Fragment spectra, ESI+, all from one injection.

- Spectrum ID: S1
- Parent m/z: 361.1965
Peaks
97.0284  55 = C5H5O2+
114.0559  62 = C5H8NO2+
116.0723  77
127.0382  142 = C6H7O3+
145.0444  64
156.0999  58
158.0954  91
164.1081  137
170.0810  64 = C8H12NO3+
182.1183  154 = C10H16NO2+
184.0944  67
194.0815  70 = C10H12NO3+
200.0915  65 = C9H14NO4+
200.1282  999 = C10H18NO3+
201.1317  157
212.0914  82 = C10H14NO4+
218.1397  171 = C10H20NO4+
219.1416  61
224.0921  99
307.1631  185
325.1708  68
359.1224  60
Interpretation: Ion formula C16H29N2O7+; adduct and structure open. A better scan would help confirm this. Retention 1.4 min.

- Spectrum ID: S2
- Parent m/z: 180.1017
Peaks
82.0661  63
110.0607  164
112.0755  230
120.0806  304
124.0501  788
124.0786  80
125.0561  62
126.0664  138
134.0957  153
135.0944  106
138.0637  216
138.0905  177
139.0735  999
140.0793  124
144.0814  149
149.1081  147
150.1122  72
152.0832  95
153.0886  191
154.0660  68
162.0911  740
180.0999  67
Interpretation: Ion formula C10H14NO2+; adduct and structure open. Much of the strong signal is not assigned to this ion. Retention 3.2 min.

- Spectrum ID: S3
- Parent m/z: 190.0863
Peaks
91.0544  66 = C7H7+
95.0494  277 = C6H7O+
96.0469  61
105.0442  50
105.0706  44 = C8H9+
108.0434  114
109.0522  153 = C6H7NO+•
109.0774  53
120.0816  66 = C8H10N+
121.0644  54 = C8H9O+
133.0609  131
145.0653  46 = C10H9O+
146.0599  406 = C9H8NO+
147.0705  92
148.0599  63
148.0769  66
160.0745  69
161.0687  49
162.0899  48
170.0588  58
188.1169  56
190.0858  999 = C11H12NO2+ (precursor)
Interpretation: Best ion formula, uncertain: C11H12NO2+. May be an in-source fragment. Retention 3.1 min.

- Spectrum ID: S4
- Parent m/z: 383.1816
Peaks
160.0618  26
177.0658  113 = C9H9N2O2+
178.0723  30
191.0804  132
205.0980  26 = C11H13N2O2+
207.0769  49 = C10H11N2O3+
221.0908  30
233.0919  116 = C12H13N2O3+
235.0703  38
251.1038  101
269.1117  52
287.1419  26
291.1324  65
305.1492  240 = C16H21N2O4+
306.1514  52
321.1438  36 = C16H21N2O5+
335.1582  72
347.1610  139 = C18H23N2O5+
348.1662  32
365.1702  246 = C18H25N2O6+
366.1742  50
383.1814  999 = C18H27N2O7+ (precursor)
Interpretation: Likely formula C18H26N2O7 ([M+H]+, ion C18H27N2O7+). Retention 3.1 min.

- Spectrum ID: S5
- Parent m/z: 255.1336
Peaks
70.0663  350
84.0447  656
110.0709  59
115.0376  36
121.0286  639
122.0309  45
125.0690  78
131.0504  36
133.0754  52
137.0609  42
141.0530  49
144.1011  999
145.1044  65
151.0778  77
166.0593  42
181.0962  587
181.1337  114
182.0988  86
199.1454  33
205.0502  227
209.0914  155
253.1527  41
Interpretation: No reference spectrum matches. Formula: undetermined. Precursor loses C2H6O to 209.0914, C2H2O3 to 181.1337. Small ions: 110.0709 C5H8N3+, 84.0447 C4H6NO+. Commonly read as 84.0447 (glutamate or glutamine fragment), though other structures fit. Retention 3.2 min.

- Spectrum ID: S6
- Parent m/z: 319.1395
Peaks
94.0661  189 = C6H8N+
110.0705  340 = C5H8N3+
122.0602  999 = C7H8NO+
123.0451  65
123.0599  96
127.0407  81
134.0612  77
136.0757  578 = C8H10NO+
144.0814  90 = C10H10N+
156.0767  392 = C6H10N3O2+
164.0701  151 = C9H10NO2+
172.0898  174
214.0977  143 = C12H12N3O+
228.1172  82
231.1240  440 = C12H15N4O+
232.1273  90
245.1392  109 = C13H17N4O+
271.0945  69
273.1082  78
277.1295  135 = C13H17N4O3+
302.1125  252 = C15H16N3O4+
317.1538  103
Interpretation: Best ion formula, uncertain: C15H19N4O4+. Likely class: Carboxylic acids and derivatives. Retention 1.3 min.

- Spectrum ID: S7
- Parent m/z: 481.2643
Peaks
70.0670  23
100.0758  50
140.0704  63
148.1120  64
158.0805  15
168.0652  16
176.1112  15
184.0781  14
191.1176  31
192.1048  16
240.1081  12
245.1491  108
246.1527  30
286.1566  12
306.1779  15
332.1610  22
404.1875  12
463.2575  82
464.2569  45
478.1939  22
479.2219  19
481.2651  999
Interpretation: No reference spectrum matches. Formula: undetermined. Small ions: 148.1120 C10H14N+, 140.0704 C7H10NO2+, 100.0758 C5H10NO+. Retention 2.9 min.

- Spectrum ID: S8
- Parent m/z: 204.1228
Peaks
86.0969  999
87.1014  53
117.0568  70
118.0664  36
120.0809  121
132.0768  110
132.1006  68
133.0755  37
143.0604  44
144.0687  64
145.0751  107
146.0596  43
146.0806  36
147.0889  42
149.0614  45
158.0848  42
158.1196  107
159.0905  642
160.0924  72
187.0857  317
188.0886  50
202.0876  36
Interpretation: Ion formula C9H18NO4+; adduct and structure open. Retention 3.4 min.

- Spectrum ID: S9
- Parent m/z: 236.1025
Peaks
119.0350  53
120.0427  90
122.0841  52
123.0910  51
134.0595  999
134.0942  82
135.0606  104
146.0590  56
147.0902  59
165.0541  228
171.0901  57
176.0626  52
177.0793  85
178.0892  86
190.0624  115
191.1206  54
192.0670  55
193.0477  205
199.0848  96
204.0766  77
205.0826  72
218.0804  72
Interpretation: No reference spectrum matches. Ranked ion formulas (unconfirmed): C11H14N3O3+, score 0.18. Retention 2.9 min.

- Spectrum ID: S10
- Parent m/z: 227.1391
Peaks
118.0641  70
126.0542  35
130.0649  211 = C9H8N+
135.0920  32
136.0996  73
137.1069  238 = C8H13N2+
143.0728  596 = C10H9N+•
144.0817  95 = C10H10N+
146.0606  87 = C9H8NO+
149.1081  110 = C9H13N2+
154.0643  152
156.0806  160 = C11H10N+
157.0888  130 = C11H11N+•
158.0963  999
161.1083  49 = C10H13N2+
163.1232  96 = C10H15N2+
167.0727  66
168.0806  279
169.0876  36
191.1183  79 = C11H15N2O+
209.1300  35
227.1380  43 = C11H19N2O3+ (precursor)
Interpretation: Likely formula C11H18N2O3 ([M+H]+, ion C11H19N2O3+). The call may need more than this one scan. Retention 1.8 min.

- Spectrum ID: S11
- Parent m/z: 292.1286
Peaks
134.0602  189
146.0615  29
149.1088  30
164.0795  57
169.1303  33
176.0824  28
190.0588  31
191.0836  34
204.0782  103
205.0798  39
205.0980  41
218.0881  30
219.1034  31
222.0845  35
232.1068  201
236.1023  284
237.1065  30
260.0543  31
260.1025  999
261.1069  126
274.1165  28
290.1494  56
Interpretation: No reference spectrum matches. Ranked ion formulas (unconfirmed): C14H18N3O4+, score 0.38. Precursor loses CH4O to 260.1025, C2H4O2 to 232.1068. Retention 3.1 min.

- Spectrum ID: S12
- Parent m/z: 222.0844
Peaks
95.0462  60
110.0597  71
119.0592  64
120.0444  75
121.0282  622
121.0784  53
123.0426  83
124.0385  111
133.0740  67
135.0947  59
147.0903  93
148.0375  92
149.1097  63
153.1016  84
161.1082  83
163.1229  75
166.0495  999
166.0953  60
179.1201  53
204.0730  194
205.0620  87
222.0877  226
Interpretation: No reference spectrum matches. Formula: undetermined. Precursor loses H2O to 204.0730. Retention 2.8 min.

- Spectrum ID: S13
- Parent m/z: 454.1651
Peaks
110.0702  72
120.0815  999 = C8H10N+
121.0851  60
134.0614  66
161.0840  97
186.0890  70
187.1101  57
190.0890  66 = C8H16NO2S+
233.0955  95
235.1040  112
244.1289  78 = C10H18N3O4+
249.1240  124 = C13H17N2O3+
276.0865  60
277.1190  141 = C14H17N2O4+
278.1077  59
284.0804  169 = C9H18NO7S+
290.1164  56 = C11H20N3O4S+
291.1145  77
340.1618  63
346.1346  61
451.2037  159
452.1891  118
Interpretation: Likely formula C20H27N3O7S ([M+H]+, ion C20H28N3O7S+). A better scan would help confirm this. Retention 3.0 min.
Possible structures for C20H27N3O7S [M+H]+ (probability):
- C=CC[S+]([O-])CC(NC(=O)C(Cc1ccccc1)NC(=O)CCC(N)C(=O)O)C(=O)O (in silico) 0.11
- none of these 0.89

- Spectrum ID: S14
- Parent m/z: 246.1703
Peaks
84.0815  49 = C5H10N+
85.0293  999 = C4H5O2+
114.0656  49
129.0698  156 = C10H9+
130.0643  126 = C9H8N+
131.0734  87
132.0802  105 = C9H10N+
144.0805  94 = C10H10N+
144.1018  206 = C7H14NO2+
146.0573  73
148.0729  94
156.0795  422
157.0825  133
158.0577  59
158.0904  62
174.0872  61
174.1136  57
175.1249  58
187.0939  157
188.0724  56
203.0865  57
246.1688  89 = C12H24NO4+ (precursor)
Interpretation: Best ion formula, uncertain: C12H24NO4+. Retention 1.5 min.

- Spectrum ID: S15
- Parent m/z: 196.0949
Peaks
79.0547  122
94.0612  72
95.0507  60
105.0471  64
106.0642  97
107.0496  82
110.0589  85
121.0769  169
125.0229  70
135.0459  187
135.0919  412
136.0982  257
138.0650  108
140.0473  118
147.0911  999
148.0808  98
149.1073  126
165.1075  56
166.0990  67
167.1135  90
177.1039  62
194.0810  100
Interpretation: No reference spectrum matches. Formula: undetermined. Retention 2.8 min.

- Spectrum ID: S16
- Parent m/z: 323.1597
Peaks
86.0960  68 = C5H12N+
110.0671  55
132.0817  57 = C9H10N+
158.1172  87 = C8H16NO2+
162.0531  51
173.0703  157 = C10H9N2O+
177.0662  215 = C9H9N2O2+
178.0722  63
182.1184  54 = C10H16NO2+
188.0684  50
191.0808  670 = C10H11N2O2+
192.0864  78
206.0721  75 = C15H10O+•
208.0854  100
209.0914  460 = C10H13N2O3+
210.0934  75
224.0810  128
250.0998  63
278.0900  113
305.1488  196 = C16H21N2O4+
321.1739  79
323.1591  999 = C16H23N2O5+ (precursor)
Interpretation: Best ion formula, uncertain: C16H23N2O5+. The call may need more than this one scan. Retention 3.4 min.

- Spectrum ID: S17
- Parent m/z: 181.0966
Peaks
93.0463  65
97.9657  63
107.0578  165
108.0420  74
108.0681  186 = C6H8N2+•
109.0734  154
120.0651  47
120.0828  68
121.0741  129
122.0615  48
122.0821  109
125.0716  106 = C6H9N2O+
135.0421  70
135.0916  999 = C8H11N2+
136.0956  156
138.0663  63
138.0873  51
139.0717  52
163.0386  47
163.0904  71
181.0962  51 = C9H13N2O2+ (precursor)
Interpretation: Best ion formula, uncertain: C9H13N2O2+. The call may need more than this one scan. Retention 2.5 min.

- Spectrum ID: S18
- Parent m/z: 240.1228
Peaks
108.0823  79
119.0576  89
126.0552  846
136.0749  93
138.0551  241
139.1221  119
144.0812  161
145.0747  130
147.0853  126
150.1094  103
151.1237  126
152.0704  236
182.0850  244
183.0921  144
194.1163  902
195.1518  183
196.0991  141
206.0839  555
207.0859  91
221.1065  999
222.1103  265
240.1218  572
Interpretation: Best ion formula, uncertain: C12H18NO4+. Retention 3.1 min.

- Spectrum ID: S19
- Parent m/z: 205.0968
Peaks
91.0530  66
106.0652  71 = C7H8N+
107.0610  85 = C6H7N2+
117.0572  83
118.0650  193 = C8H8N+
131.0622  89
132.0736  112
133.0745  101
134.0589  296
144.0682  218 = C9H8N2+•
145.0745  327
146.0581  67
147.0640  89
147.0898  89
149.1101  79
158.0829  108 = C10H10N2+•
159.0911  999 = C10H11N2+
160.0928  130
161.1053  90
178.0829  165
187.0859  689 = C11H11N2O+
188.0870  83
Interpretation: Best ion formula, uncertain: C11H13N2O2+. The call may need more than this one scan. Retention 3.3 min.

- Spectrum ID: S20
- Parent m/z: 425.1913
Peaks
114.0558  52 = C5H8NO2+
116.0707  156 = C5H10NO2+
120.0803  143 = C8H10N+
144.0810  74 = C10H10N+
162.0904  82 = C10H12NO+
198.0912  142 = C13H12NO+
204.0770  89
210.0913  79 = C14H12NO+
228.1001  95
242.1012  63
246.1120  186 = C14H16NO3+
247.1200  78
263.1409  183
264.1219  999
265.1247  196
282.1331  65 = C14H20NO5+
341.1505  501 = C19H21N2O4+
342.1501  95
371.1631  65
389.1706  532 = C20H25N2O6+
390.1724  152
407.1815  121 = C20H27N2O7+
Interpretation: Likely formula C20H28N2O8 ([M+H]+, ion C20H29N2O8+). Retention 3.1 min.
Possible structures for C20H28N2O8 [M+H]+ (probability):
- O=C(CNC(Cc1ccccc1)C(=O)N1CCCC1C(=O)O)C(O)C(O)C(O)CO (in silico) 0.19
- O=C(O)C1CCCN1C(=O)C(Cc1ccccc1)NCC1(O)OC(CO)C(O)C1O (in silico) 0.04
- none of these 0.77

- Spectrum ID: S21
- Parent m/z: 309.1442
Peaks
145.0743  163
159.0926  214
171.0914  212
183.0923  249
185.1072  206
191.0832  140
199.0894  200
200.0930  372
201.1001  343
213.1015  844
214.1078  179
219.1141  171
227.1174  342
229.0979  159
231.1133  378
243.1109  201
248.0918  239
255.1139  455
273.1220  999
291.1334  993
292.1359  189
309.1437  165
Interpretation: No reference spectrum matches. Formula: undetermined. Precursor loses H2O to 291.1334, 2 H2O to 273.1220. Small ions: 171.0914 C11H11N2+. Retention 2.9 min.

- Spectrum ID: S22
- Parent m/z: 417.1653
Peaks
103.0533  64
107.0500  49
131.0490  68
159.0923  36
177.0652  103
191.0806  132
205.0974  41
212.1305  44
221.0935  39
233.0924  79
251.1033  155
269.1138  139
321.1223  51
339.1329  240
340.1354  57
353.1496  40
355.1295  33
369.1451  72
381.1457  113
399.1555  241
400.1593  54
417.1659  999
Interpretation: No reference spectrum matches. Formula: undetermined. Precursor loses H2O to 399.1555, CH2O2 + H2O to 353.1496. Small ions: 159.0923 C10H11N2+. Commonly read as 159.0923 (tryptophan immonium), though other structures fit. Retention 3.2 min.

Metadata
Source given for the study: food metagenome
Instrument: maXis
Material: food
Extract: ethanol-water
Method: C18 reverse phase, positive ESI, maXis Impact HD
Project: GFOP - Food - Plate1-26;28
Tags: Food, Global FoodOmics, GFOP, Beverage
